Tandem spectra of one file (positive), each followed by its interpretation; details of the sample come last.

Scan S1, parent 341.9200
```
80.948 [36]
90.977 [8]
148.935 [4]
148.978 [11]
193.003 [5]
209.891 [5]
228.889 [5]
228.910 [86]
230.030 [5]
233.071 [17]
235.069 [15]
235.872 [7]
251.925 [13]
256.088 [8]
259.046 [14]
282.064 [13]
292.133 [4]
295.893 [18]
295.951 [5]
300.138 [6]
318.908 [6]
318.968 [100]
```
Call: Reads as inorganic or metal-containing ion. It comes off at 11.8 min.

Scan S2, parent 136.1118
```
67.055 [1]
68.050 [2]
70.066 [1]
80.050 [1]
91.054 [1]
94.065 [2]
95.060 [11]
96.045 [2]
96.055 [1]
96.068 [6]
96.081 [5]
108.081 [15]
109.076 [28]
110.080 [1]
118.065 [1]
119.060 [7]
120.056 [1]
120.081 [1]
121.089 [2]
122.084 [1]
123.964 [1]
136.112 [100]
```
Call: The ion is C9H14N+. It comes off at 11.8 min.

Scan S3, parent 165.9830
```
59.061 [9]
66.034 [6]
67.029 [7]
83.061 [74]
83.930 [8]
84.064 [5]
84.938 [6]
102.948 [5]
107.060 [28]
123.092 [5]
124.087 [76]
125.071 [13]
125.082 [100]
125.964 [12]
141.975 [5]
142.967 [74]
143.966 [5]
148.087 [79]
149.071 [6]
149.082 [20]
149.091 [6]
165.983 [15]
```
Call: Unassigned. It comes off at 11.8 min.

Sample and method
Organism or sample type: Mus musculus
MS platform: Q Exactive
Preparation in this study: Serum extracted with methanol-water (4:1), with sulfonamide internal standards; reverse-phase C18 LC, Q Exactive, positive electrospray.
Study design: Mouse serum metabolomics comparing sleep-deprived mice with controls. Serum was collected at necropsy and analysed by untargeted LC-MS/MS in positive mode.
Treatment: sleep deprivation
Material: serum
Extract: methanol-water (4:1)
Method: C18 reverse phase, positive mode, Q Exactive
Strain: C57BL/6N
Project: ONR Primary - plasma
Keywords: sleep, GNPS, plasma, metabolomics
